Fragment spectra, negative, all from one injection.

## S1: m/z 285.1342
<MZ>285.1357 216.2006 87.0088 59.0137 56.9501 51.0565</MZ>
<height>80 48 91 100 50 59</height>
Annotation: Tentative composition C14H21O6-. Confidence 0.79. The spectrum may be mixed. Elutes at 4.0 min. Energy setting: 30.
Peak formulas, by exact mass: 59.0137 = C2H3O2- | 87.0088 = C3H3O3- | 285.1357 = precursor

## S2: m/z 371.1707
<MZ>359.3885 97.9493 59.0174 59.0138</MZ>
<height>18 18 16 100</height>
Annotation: Tentative composition C18H27O8-. Confidence 0.66. The spectrum may be mixed. Elutes at 4.0 min. Energy setting: 30.
Peak formulas, by exact mass: 59.0138 = C2H3O2-

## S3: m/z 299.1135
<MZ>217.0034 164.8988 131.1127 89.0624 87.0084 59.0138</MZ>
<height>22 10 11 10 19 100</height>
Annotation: Tentative composition C14H19O7-. This scan alone may not settle the call. Confidence 0.83. The spectrum may be mixed. Elutes at 4.0 min. Energy setting: 30.
Peak formulas, by exact mass: 59.0138 = C2H3O2- | 87.0084 = C3H3O3-

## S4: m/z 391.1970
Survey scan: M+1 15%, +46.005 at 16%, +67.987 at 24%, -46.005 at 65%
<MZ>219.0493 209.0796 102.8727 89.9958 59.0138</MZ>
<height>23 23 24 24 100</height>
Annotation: Composition C18H31O9-; not identified further. This scan alone may not settle the call. Confidence 0.94. Elutes at 4.0 min. Energy setting: 30.
Peak formulas, by exact mass: 59.0138 = C2H3O2-

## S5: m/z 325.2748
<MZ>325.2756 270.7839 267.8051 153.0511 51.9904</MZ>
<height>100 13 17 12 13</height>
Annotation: Tentative composition C20H37O3-. This scan alone may not settle the call. The spectrum may be mixed. Elutes at 4.0 min. Energy setting: 30.

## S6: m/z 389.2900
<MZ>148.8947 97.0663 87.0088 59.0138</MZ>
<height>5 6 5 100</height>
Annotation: Tentative composition C21H41O6-. Confidence 0.64. The spectrum may be mixed. Elutes at 4.0 min. Energy setting: 30.
Peak formulas, by exact mass: 59.0138 = C2H3O2- | 87.0088 = C3H3O3- | 97.0663 = C6H9O-

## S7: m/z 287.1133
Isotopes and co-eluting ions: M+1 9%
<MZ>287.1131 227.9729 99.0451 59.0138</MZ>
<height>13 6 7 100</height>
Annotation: Tentative composition C13H19O7-. Confidence 0.56. Elutes at 4.0 min. Energy setting: 30.
Peak formulas, by exact mass: 59.0138 = C2H3O2- | 99.0451 = C5H7O2- | 287.1131 = precursor

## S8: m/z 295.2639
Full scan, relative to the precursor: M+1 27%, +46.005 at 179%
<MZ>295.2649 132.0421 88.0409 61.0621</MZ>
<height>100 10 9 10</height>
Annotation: Tentative composition C19H35O2-. This ion alone may not settle the call. Elutes at 4.0 min. Energy setting: 30.

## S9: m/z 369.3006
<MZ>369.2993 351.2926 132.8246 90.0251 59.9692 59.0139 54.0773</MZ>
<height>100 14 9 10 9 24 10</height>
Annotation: Tentative composition C22H41O4-. The spectrum may be mixed. Elutes at 4.0 min. Energy setting: 30.

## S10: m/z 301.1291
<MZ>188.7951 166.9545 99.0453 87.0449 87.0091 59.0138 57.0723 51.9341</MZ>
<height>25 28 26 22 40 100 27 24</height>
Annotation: Tentative composition C14H21O7-. This scan alone may not settle the call. Confidence 0.86. The spectrum may be mixed. Elutes at 4.0 min. Energy setting: 30.
Peak formulas, by exact mass: 59.0138 = C2H3O2- | 87.0091 = C3H3O3- | 87.0449 = C4H7O2- | 99.0453 = C5H7O2-

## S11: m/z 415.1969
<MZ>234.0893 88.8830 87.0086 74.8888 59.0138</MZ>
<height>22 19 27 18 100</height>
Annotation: Tentative composition C20H31O9-. Confidence 0.54. The spectrum may be mixed. Elutes at 4.0 min. Energy setting: 30.
Peak formulas, by exact mass: 59.0138 = C2H3O2- | 87.0086 = C3H3O3- | 234.0893 = C13H14O4-•

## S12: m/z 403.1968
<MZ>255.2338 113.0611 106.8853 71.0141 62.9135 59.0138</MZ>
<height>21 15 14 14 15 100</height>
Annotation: Tentative composition C19H31O9-. Confidence 0.80. The spectrum may be mixed. Elutes at 4.0 min. Energy setting: 30.
Peak formulas, by exact mass: 59.0138 = C2H3O2- | 71.0141 = C3H3O2- | 113.0611 = C6H9O2-

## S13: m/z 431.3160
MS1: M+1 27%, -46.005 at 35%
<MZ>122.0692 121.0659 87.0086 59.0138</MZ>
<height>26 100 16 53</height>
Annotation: Tentative composition C27H43O4-. Confidence 0.67. Elutes at 4.0 min. Energy setting: 30.
Peak formulas, by exact mass: 59.0138 = C2H3O2- | 87.0086 = C3H3O3- | 121.0659 = C8H9O-

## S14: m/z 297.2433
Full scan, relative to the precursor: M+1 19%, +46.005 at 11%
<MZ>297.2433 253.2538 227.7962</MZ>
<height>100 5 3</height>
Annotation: Composition C18H33O3-; not identified further. This scan alone may not settle the call. Confidence 0.94. Elutes at 4.0 min. Energy setting: 30.
Structure candidates for C18H34O3 [M-H]-, most likely first: 3-pentadecyloxirane-2-carboxylic acid, CCCCCCCCCCCCCCCC1OC1C(=O)O, p=0.24 | none of these, p=0.76
Peak formulas, by exact mass: 253.2538 = C17H33O- | 297.2433 = precursor

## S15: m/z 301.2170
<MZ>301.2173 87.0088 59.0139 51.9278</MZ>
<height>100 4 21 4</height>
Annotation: Likely formula C20H30O2 ([M-H]-, ion C20H29O2-). Confidence 0.83. The spectrum may be mixed. Elutes at 4.0 min. Energy setting: 30.
Peak formulas, by exact mass: 59.0139 = C2H3O2- | 301.2173 = precursor

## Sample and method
Acquired on: Thermo Orbitrap ID-X Tribrid
Study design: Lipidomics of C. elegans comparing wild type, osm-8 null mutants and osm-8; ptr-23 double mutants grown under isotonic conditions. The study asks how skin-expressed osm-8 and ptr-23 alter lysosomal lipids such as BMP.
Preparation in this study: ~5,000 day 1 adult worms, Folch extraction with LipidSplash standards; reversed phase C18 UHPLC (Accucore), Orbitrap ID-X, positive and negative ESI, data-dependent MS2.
Method: negative mode lipidomics, C18
Run type: pooled QC
This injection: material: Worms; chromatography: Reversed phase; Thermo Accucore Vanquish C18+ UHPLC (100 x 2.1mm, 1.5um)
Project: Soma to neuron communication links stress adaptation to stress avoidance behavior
